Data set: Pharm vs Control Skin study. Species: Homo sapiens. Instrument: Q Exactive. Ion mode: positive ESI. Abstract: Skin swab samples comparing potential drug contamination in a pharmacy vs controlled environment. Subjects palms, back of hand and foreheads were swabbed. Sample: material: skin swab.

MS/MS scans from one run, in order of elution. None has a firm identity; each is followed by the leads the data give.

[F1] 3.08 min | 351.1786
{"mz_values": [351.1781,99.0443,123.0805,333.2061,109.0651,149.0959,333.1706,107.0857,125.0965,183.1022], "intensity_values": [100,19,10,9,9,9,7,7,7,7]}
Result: C17H28NaO6+; most likely C17H28O6 as [M+Na]+. No structure assigned. A better scan would help confirm this.
Annotated peaks: 99.0443: C5H7O2+ | 107.0857: C8H11+ | 109.0651: C7H9O+ | 123.0805: C8H11O+ | 125.0965: C8H13O+ | 149.0959: C10H13O+ | 183.1022: C10H15O3+ | 351.1781: C17H28NaO6+ precursor

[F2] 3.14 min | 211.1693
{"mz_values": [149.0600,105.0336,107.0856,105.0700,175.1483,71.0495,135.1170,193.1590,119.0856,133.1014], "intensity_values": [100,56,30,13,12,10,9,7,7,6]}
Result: C13H23O2+; most likely C13H22O2 as [M+H]+. No structure assigned.

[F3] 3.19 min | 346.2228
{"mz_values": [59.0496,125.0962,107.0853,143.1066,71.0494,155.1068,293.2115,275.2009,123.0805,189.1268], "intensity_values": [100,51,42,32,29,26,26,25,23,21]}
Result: C17H32NO6+; most likely C17H28O6 as [M+NH4]+. No structure assigned.
Annotated peaks: 59.0496: C3H7O+ | 71.0494: C4H7O+ | 107.0853: C8H11+ | 123.0805: C8H11O+ | 125.0962: C8H13O+ | 143.1066: C8H15O2+ | 155.1068: C9H15O2+ | 189.1268: C13H17O+

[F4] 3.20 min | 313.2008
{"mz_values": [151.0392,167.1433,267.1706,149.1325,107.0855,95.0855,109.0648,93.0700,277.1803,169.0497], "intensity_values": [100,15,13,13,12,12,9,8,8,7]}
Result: Best ion formula, uncertain: C17H29O5+.
Annotated peaks: 93.0700: C7H9+ | 95.0855: C7H11+ | 107.0855: C8H11+ | 109.0648: C7H9O+ | 149.1325: C11H17+ | 151.0392: C8H7O3+ | 167.1433: C11H19O+ | 169.0497: C8H9O4+ | 277.1803: C17H25O3+

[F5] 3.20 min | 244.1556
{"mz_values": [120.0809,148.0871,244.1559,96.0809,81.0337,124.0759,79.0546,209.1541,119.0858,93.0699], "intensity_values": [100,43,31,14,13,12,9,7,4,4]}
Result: Best ion formula, uncertain: C13H18N5+.
Annotated peaks: 79.0546: C6H7+ | 93.0699: C7H9+ | 96.0809: C6H10N+ | 119.0858: C9H11+ | 120.0809: C8H10N+ | 148.0871: C8H10N3+ | 244.1559: C13H18N5+ precursor

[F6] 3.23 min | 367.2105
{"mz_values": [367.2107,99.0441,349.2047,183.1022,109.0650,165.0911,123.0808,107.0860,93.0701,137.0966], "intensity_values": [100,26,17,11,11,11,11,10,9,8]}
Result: C20H31O6+; most likely C20H30O6 as [M+H]+. No structure assigned.
Annotated peaks: 93.0701: C7H9+ | 99.0441: C5H7O2+ | 107.0860: C8H11+ | 109.0650: C7H9O+ | 123.0808: C8H11O+ | 137.0966: C9H13O+ | 165.0911: C10H13O2+ | 183.1022: C10H15O3+ | 367.2107: C20H31O6+ precursor

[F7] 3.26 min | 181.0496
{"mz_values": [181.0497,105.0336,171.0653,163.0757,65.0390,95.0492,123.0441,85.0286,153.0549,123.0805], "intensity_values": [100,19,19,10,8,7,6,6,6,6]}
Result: Tentatively Syringic acid, COc1cc(C(=O)O)cc(OC)c1O (C9H10O5, [M+H-H2O]+).
Possible structures for C9H10O5 [M+H-H2O]+ (probability): Syringic acid, COc1cc(C(=O)O)cc(OC)c1O 0.53 | 3-Hydroxy-4,5-dimethoxybenzoic acid, COc1cc(C(=O)O)cc(O)c1OC 0.03 | something else 0.44
Annotated peaks: 65.0390: C5H5+ | 85.0286: C4H5O2+ | 95.0492: C6H7O+ | 105.0336: C7H5O+ | 123.0441: C7H7O2+ | 153.0549: C8H9O3+ | 181.0497: C9H9O4+ precursor

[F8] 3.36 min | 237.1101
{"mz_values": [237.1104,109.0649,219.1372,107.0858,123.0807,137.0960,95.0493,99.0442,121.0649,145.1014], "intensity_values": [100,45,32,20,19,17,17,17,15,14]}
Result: C11H18NaO4+; most likely C11H18O4 as [M+Na]+. No structure assigned. A better scan would help confirm this.
Annotated peaks: 95.0493: C6H7O+ | 99.0442: C5H7O2+ | 107.0858: C8H11+ | 109.0649: C7H9O+ | 121.0649: C8H9O+ | 123.0807: C8H11O+ | 137.0960: C9H13O+ | 145.1014: C11H13+ | 237.1104: C11H18NaO4+ precursor
